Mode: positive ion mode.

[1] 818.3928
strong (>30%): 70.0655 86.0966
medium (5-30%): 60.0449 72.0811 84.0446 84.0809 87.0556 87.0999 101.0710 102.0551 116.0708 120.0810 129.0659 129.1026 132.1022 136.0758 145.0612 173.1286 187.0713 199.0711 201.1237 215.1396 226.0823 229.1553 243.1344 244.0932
Fragments with one fitting formula: 132.1022 C6H14NO2+, 129.1026 C6H13N2O+, 129.0659 C5H9N2O2+, 116.0708 C5H10NO2+, 102.0551 C4H8NO2+, 101.0710 C4H9N2O+, 87.0556 C3H7N2O+, 86.0966 C5H12N+, 84.0809 C5H10N+, 84.0446 C4H6NO+, 72.0811 C4H10N+, 70.0655 C4H8N+, 60.0449 C2H6NO+. Commonly read as 86.0966 (leucine or isoleucine immonium), 84.0446 (glutamate or glutamine fragment), 70.0655 (proline immonium), though other structures fit. RT 138 s.

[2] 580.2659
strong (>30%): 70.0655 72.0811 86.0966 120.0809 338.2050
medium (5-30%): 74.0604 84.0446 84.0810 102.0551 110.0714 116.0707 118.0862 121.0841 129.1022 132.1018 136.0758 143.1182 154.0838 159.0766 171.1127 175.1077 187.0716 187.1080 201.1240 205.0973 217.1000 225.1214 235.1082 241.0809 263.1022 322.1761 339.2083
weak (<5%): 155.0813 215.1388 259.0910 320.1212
Fragments with one fitting formula: 159.0766 C6H11N2O3+, 143.1182 C7H15N2O+, 118.0862 C5H12NO2+, 116.0707 C5H10NO2+, 102.0551 C4H8NO2+, 86.0966 C5H12N+, 84.0810 C5H10N+, 84.0446 C4H6NO+, 74.0604 C3H8NO+, 72.0811 C4H10N+, 70.0655 C4H8N+. Commonly read as 86.0966 (leucine or isoleucine immonium), 84.0446 (glutamate or glutamine fragment), 70.0655 (proline immonium), though other structures fit. RT 139 s.

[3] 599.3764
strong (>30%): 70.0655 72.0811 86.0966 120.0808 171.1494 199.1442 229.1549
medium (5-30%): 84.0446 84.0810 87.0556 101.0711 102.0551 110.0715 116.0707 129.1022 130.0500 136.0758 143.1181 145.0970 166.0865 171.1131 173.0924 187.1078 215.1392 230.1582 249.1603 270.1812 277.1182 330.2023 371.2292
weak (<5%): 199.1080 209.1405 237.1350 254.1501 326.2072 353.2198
C28H51N6O8+; most likely C28H50N6O8 as [M+H]+. No structure assigned. Confidence 0.79. RT 140 s.
Fragment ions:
371.2292 C17H31N4O5+
353.2198 C17H29N4O4+
330.2023 C15H28N3O5+
326.2072 C16H28N3O4+
270.1812 C13H24N3O3+
254.1501 C12H20N3O3+
249.1603 C14H21N2O2+
237.1350 C11H17N4O2+
229.1549 C11H21N2O3+
215.1392 C10H19N2O3+
209.1405 C10H17N4O+
199.1442 C10H19N2O2+
199.1080 C9H15N2O3+
187.1078 C8H15N2O3+
173.0924 C7H13N2O3+
171.1494 C9H19N2O+
171.1131 C8H15N2O2+
166.0865 C9H12NO2+
145.0970 C6H13N2O2+
143.1181 C7H15N2O+
136.0758 C8H10NO+
130.0500 C5H8NO3+
129.1022 C6H13N2O+
116.0707 C5H10NO2+
110.0715 C5H8N3+
102.0551 C4H8NO2+
101.0711 C4H9N2O+
87.0556 C3H7N2O+
86.0966 C5H12N+
84.0810 C5H10N+
84.0446 C4H6NO+
72.0811 C4H10N+
70.0655 C4H8N+

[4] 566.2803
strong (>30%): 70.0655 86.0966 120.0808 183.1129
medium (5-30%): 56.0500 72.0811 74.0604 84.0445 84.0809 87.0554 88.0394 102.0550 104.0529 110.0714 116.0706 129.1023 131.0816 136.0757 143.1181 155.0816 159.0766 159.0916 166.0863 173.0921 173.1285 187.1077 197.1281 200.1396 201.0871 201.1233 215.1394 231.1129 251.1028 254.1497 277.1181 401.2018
Fragments with one fitting formula: 173.0921 C7H13N2O3+, 159.0916 C10H11N2+, 159.0766 C6H11N2O3+, 131.0816 C5H11N2O2+, 116.0706 C5H10NO2+, 102.0550 C4H8NO2+, 88.0394 C3H6NO2+, 87.0554 C3H7N2O+, 86.0966 C5H12N+, 84.0809 C5H10N+, 84.0445 C4H6NO+, 74.0604 C3H8NO+, 72.0811 C4H10N+, 70.0655 C4H8N+, 56.0500 C3H6N+. Commonly read as 86.0966 (leucine or isoleucine immonium), 84.0809 (lysine or pipecolate immonium), 70.0655 (proline immonium), though other structures fit. RT 143 s.

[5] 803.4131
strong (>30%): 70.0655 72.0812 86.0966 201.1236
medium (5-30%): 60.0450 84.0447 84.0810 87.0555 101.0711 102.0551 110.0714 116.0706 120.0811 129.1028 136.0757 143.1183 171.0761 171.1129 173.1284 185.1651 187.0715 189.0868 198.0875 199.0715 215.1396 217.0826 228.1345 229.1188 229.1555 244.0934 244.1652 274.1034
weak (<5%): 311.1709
Fragments with one fitting formula: 171.0761 C7H11N2O3+, 143.1183 C7H15N2O+, 129.1028 C6H13N2O+, 116.0706 C5H10NO2+, 102.0551 C4H8NO2+, 101.0711 C4H9N2O+, 87.0555 C3H7N2O+, 86.0966 C5H12N+, 84.0810 C5H10N+, 84.0447 C4H6NO+, 72.0812 C4H10N+, 70.0655 C4H8N+, 60.0450 C2H6NO+. Commonly read as 86.0966 (leucine or isoleucine immonium), 70.0655 (proline immonium), though other structures fit. RT 145 s.

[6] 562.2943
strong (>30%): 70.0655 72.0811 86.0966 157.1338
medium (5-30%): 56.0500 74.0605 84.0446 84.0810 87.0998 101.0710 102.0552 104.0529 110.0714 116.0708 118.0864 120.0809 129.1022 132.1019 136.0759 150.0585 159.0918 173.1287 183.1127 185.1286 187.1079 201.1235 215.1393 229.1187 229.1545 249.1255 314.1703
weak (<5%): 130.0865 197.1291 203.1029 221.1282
Fragments with one fitting formula: 159.0918 C10H11N2+, 118.0864 C5H12NO2+, 116.0708 C5H10NO2+, 102.0552 C4H8NO2+, 101.0710 C4H9N2O+, 86.0966 C5H12N+, 84.0810 C5H10N+, 84.0446 C4H6NO+, 74.0605 C3H8NO+, 72.0811 C4H10N+, 70.0655 C4H8N+, 56.0500 C3H6N+. Commonly read as 86.0966 (leucine or isoleucine immonium), 84.0810 (lysine or pipecolate immonium), 70.0655 (proline immonium), though other structures fit. RT 145 s.

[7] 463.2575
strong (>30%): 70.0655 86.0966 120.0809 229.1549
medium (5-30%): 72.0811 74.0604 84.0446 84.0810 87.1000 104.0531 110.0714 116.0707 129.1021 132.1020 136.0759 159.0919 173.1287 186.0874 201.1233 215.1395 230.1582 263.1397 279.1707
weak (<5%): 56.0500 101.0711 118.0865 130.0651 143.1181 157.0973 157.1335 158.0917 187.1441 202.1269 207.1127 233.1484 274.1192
C23H35N4O6+; most likely C23H34N4O6 as [M+H]+. No structure assigned. Confidence 0.78. RT 145 s.
Fragment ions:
279.1707 C15H23N2O3+
274.1192 C14H16N3O3+
263.1397 C14H19N2O3+
233.1484 C10H21N2O4+
229.1549 C11H21N2O3+
215.1395 C10H19N2O3+
207.1127 C11H15N2O2+
201.1233 C9H17N2O3+
187.1441 C9H19N2O2+
186.0874 C7H12N3O3+
173.1287 C8H17N2O2+
159.0919 C10H11N2+
158.0917 C6H12N3O2+
157.1335 C8H17N2O+
157.0973 C7H13N2O2+
143.1181 C7H15N2O+
136.0759 C8H10NO+
132.1020 C6H14NO2+
130.0651 C9H8N+
129.1021 C6H13N2O+
118.0865 C5H12NO2+
116.0707 C5H10NO2+
110.0714 C5H8N3+
101.0711 C4H9N2O+
86.0966 C5H12N+
84.0810 C5H10N+
84.0446 C4H6NO+
74.0604 C3H8NO+
72.0811 C4H10N+
70.0655 C4H8N+
56.0500 C3H6N+

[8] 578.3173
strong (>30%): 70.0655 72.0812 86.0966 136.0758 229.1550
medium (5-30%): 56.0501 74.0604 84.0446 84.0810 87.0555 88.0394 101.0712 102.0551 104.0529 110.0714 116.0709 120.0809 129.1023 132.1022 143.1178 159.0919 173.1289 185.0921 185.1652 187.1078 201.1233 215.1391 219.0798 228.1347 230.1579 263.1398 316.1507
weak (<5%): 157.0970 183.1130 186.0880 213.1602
Fragments with one fitting formula: 159.0919 C10H11N2+, 132.1022 C6H14NO2+, 116.0709 C5H10NO2+, 102.0551 C4H8NO2+, 101.0712 C4H9N2O+, 88.0394 C3H6NO2+, 87.0555 C3H7N2O+, 86.0966 C5H12N+, 84.0810 C5H10N+, 84.0446 C4H6NO+, 74.0604 C3H8NO+, 72.0812 C4H10N+, 70.0655 C4H8N+, 56.0501 C3H6N+. Commonly read as 86.0966 (leucine or isoleucine immonium), 70.0655 (proline immonium), though other structures fit. RT 148 s.

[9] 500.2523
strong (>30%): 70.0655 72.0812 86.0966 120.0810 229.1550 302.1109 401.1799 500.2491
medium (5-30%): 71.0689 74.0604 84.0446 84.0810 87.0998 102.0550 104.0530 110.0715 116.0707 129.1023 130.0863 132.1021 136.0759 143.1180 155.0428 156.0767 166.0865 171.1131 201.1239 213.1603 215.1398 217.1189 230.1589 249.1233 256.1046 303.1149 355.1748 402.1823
Fragments with one fitting formula: 156.0767 C6H10N3O2+, 116.0707 C5H10NO2+, 102.0550 C4H8NO2+, 86.0966 C5H12N+, 84.0810 C5H10N+, 84.0446 C4H6NO+, 74.0604 C3H8NO+, 72.0812 C4H10N+, 70.0655 C4H8N+. Commonly read as 86.0966 (leucine or isoleucine immonium), 84.0810 (lysine or pipecolate immonium), 70.0655 (proline immonium), though other structures fit. RT 150 s.

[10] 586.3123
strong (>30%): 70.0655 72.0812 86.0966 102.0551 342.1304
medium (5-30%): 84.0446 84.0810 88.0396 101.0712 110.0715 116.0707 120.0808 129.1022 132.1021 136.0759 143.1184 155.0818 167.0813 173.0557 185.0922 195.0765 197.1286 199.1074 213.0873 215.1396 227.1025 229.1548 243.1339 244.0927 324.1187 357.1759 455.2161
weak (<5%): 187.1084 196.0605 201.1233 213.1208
[M+H]+ of C26H43N5O10; a weak lead is CCC(C)C(NC(=O)C(CC(=O)O)NC(=O)C(NC(=O)C1CCCN1C(=O)C(N)CCC(=O)O)C(C)CC)C(=O)O or something close to it. Class: Polypeptides. Confidence 0.52. RT 150 s.
Fragment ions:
342.1304 C14H20N3O7+
324.1187 C14H18N3O6+
244.0927 C9H14N3O5+
243.1339 C11H19N2O4+
229.1548 C11H21N2O3+
227.1025 C10H15N2O4+
215.1396 C10H19N2O3+
213.1208 C5H17N4O5+
213.0873 C9H13N2O4+
201.1233 C9H17N2O3+
199.1074 C9H15N2O3+
197.1286 C10H17N2O2+
196.0605 C9H10NO4+
195.0765 C9H11N2O3+
187.1084 C8H15N2O3+
185.0922 C8H13N2O3+
173.0557 C6H9N2O4+
167.0813 C8H11N2O2+
155.0818 C7H11N2O2+
143.1184 C7H15N2O+
136.0759 C8H10NO+
132.1021 C6H14NO2+
129.1022 C6H13N2O+
116.0707 C5H10NO2+
110.0715 C5H8N3+
102.0551 C4H8NO2+
101.0712 C4H9N2O+
88.0396 C3H6NO2+
86.0966 C5H12N+
84.0810 C5H10N+
84.0446 C4H6NO+
72.0812 C4H10N+
70.0655 C4H8N+

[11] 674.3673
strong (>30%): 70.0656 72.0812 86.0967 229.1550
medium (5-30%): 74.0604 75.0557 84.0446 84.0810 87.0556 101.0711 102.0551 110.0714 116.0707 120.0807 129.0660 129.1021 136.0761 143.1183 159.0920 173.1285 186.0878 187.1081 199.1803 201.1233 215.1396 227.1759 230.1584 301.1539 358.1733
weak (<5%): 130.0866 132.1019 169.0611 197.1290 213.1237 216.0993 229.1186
Fragments with one fitting formula: 159.0920 C10H11N2+, 143.1183 C7H15N2O+, 136.0761 C8H10NO+, 129.0660 C5H9N2O2+, 116.0707 C5H10NO2+, 102.0551 C4H8NO2+, 101.0711 C4H9N2O+, 87.0556 C3H7N2O+, 86.0967 C5H12N+, 84.0810 C5H10N+, 84.0446 C4H6NO+, 75.0557 C2H7N2O+, 74.0604 C3H8NO+, 72.0812 C4H10N+, 70.0656 C4H8N+. Commonly read as 86.0967 (leucine or isoleucine immonium), 70.0656 (proline immonium), though other structures fit. RT 151 s.

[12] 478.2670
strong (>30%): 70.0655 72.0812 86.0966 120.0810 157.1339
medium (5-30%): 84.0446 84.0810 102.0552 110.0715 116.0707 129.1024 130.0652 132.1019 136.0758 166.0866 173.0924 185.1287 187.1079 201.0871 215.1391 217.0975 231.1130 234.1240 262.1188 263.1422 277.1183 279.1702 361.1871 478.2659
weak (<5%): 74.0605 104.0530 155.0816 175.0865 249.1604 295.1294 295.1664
C23H36N5O6+; most likely C23H35N5O6 as [M+H]+. No structure assigned. Class: Polypeptides. A better scan would help confirm this. Confidence 0.88. RT 152 s.
Chance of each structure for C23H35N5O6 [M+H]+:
0.17 CC(C)C(NC(=O)C(NC(=O)C(Cc1ccccc1)NC(=O)C(N)CC(N)=O)C(C)C)C(=O)O (in silico)
0.83 none of these
Fragment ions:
478.2659 C23H36N5O6+ (precursor)
361.1871 C18H25N4O4+
295.1664 C15H23N2O4+
295.1294 C14H19N2O5+
279.1702 C15H23N2O3+
277.1183 C14H17N2O4+
262.1188 C13H16N3O3+
249.1604 C14H21N2O2+
234.1240 C12H16N3O2+
231.1130 C13H15N2O2+
217.0975 C12H13N2O2+
215.1391 C10H19N2O3+
201.0871 C8H13N2O4+
187.1079 C8H15N2O3+
185.1287 C9H17N2O2+
175.0865 C10H11N2O+
173.0924 C7H13N2O3+
166.0866 C9H12NO2+
157.1339 C8H17N2O+
155.0816 C7H11N2O2+
136.0758 C8H10NO+
132.1019 C6H14NO2+
130.0652 C9H8N+
129.1024 C6H13N2O+
116.0707 C5H10NO2+
110.0715 C5H8N3+
102.0552 C4H8NO2+
86.0966 C5H12N+
84.0810 C5H10N+
84.0446 C4H6NO+
74.0605 C3H8NO+
72.0812 C4H10N+
70.0655 C4H8N+

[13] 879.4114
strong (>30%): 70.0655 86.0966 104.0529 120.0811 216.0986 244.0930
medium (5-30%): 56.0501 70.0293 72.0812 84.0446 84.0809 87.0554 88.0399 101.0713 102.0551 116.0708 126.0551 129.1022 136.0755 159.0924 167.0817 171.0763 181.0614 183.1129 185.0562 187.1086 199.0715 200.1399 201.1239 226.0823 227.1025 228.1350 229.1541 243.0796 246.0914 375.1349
Fragments with one fitting formula: 171.0763 C7H11N2O3+, 116.0708 C5H10NO2+, 102.0551 C4H8NO2+, 101.0713 C4H9N2O+, 88.0399 C3H6NO2+, 87.0554 C3H7N2O+, 86.0966 C5H12N+, 84.0809 C5H10N+, 84.0446 C4H6NO+, 72.0812 C4H10N+, 70.0655 C4H8N+, 70.0293 C3H4NO+, 56.0501 C3H6N+. Commonly read as 86.0966 (leucine or isoleucine immonium), 84.0809 (lysine or pipecolate immonium), 84.0446 (glutamate or glutamine fragment), though other structures fit. RT 162 s.

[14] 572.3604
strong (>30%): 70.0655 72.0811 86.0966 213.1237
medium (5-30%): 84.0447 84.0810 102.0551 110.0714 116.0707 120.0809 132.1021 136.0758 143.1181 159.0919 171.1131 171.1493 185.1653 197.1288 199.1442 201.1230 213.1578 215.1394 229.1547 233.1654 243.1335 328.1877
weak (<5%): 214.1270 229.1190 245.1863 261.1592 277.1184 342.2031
Ion formula probably C26H54NO12+. The call may need more than this one scan. Confidence 0.61. RT 162 s.

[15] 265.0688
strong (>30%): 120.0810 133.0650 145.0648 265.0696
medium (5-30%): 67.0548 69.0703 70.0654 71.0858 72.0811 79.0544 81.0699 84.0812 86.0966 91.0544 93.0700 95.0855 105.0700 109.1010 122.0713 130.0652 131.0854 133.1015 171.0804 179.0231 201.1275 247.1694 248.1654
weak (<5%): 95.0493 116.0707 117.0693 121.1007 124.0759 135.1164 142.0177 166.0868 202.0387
Ion formula C12H10N4NaO2+; adduct and structure open. Another ion of the same compound would help confirm this. RT 165 s.

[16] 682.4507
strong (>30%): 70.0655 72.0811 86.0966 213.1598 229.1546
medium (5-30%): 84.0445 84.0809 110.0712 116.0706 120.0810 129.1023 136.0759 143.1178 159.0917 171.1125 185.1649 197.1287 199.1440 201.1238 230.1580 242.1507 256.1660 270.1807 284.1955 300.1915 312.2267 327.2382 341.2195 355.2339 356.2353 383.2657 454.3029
Ion formula probably C37H64NO10+. The call may need more than this one scan. Confidence 0.53. RT 166 s.
Fragment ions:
454.3029 C21H44NO9+
383.2657 C18H39O8+
355.2339 C16H35O8+
341.2195 C18H31NO5+•

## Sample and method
Sample origin: Mus musculus
Mass spectrometer: QExactive
Preparation in this study: Fecal pellets dried, homogenized, extracted with 50% methanol, resuspended in 50:50 methanol/water. UHPLC Kinetex C18 with water/acetonitrile 0.1% formic acid gradient, Q Exactive, positive mode, data-dependent MS2.
Time: 2 weeks
Strain: DBA/2J
Material: feces
Title: Mouse Paroxetine administration
